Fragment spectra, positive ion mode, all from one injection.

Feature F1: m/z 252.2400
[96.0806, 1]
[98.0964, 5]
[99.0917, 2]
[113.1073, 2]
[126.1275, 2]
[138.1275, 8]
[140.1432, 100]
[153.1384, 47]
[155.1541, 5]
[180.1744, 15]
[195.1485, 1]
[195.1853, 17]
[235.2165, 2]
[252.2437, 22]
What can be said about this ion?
Unknown. Eluted at 23.5 min.

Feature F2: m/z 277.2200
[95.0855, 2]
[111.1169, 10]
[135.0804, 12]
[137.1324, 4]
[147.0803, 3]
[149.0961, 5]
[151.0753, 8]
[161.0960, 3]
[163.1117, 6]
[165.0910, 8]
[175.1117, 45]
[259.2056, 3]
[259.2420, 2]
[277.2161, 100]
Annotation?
Not annotated. Eluted at 23.2 min.

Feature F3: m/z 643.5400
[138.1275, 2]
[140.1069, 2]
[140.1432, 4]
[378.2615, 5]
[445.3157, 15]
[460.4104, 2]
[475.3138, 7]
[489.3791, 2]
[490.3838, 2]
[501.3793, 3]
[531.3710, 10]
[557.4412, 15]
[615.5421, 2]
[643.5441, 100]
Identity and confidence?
By mass alone: 140.1432 C9H18N+, 138.1275 C9H16N+. Eluted at 23.4 min.

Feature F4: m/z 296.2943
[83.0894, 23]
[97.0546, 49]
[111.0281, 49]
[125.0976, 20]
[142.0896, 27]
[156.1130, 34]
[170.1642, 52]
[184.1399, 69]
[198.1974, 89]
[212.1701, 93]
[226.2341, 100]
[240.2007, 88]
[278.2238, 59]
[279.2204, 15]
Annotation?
Tentative composition C19H38NO+. Much of the strong signal is not assigned to this ion. Eluted at 23.3 min.

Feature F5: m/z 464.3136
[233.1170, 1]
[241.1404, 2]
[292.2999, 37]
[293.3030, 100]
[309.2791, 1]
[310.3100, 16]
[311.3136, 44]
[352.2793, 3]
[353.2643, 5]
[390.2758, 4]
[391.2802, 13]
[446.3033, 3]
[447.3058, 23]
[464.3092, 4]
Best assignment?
The ion is C23H47NO6P+. Eluted at 23.3 min.

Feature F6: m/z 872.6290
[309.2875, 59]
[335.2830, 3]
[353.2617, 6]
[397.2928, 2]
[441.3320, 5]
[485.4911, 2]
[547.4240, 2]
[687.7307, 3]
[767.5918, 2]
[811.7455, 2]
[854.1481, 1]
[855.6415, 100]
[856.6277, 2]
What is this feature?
The ion is C44H90NO15+. A better scan would help confirm this. Much of the strong signal is not assigned to this ion. Eluted at 24.2 min.

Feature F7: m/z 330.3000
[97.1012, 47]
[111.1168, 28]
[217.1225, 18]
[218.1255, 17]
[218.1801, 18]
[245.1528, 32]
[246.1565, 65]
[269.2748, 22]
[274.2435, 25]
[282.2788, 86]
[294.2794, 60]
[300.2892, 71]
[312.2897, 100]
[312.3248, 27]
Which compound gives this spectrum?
Likely formula C19H39NO3 ([M+H]+, ion C19H40NO3+). Eluted at 23.4 min.
Assigned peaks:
  97.1012 C7H13+
  111.1168 C8H15+
  282.2788 C18H36NO+ loss of CH4O2
  294.2794 C19H36NO+ loss of 2 H2O
  300.2892 C18H38NO2+ loss of CH2O
  312.2897 C19H38NO2+ loss of H2O

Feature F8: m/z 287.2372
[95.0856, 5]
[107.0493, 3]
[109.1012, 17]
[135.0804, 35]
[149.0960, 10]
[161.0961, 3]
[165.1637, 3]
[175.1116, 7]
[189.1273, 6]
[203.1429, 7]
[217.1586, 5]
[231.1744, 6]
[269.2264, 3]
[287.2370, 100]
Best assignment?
Likely formula C20H30O ([M+H]+, ion C20H31O+). Eluted at 23.6 min.
Assigned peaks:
  95.0856 C7H11+ loss of C13H20O
  107.0493 C7H7O+ loss of C13H24
  109.1012 C8H13+ loss of C12H18O
  135.0804 C9H11O+ loss of C11H20
  149.0960 C10H13O+ loss of C10H18
  161.0961 C11H13O+ loss of C9H18
  165.1637 C12H21+ loss of C8H10O
  175.1116 C12H15O+ loss of C8H16
  189.1273 C13H17O+ loss of C7H14
  203.1429 C14H19O+ loss of C6H12
  217.1586 C15H21O+ loss of C5H10
  231.1744 C16H23O+ loss of C4H8
  269.2264 C20H29+ loss of H2O
  287.2370 C20H31O+ precursor

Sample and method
Organism or sample type: Homo sapiens
Instrument: LTQ Orbitrap Velos
Method: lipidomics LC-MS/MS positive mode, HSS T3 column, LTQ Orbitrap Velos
Treatment: mock infection
Time: 36 h
Material: primary human airway epithelial cells
Title: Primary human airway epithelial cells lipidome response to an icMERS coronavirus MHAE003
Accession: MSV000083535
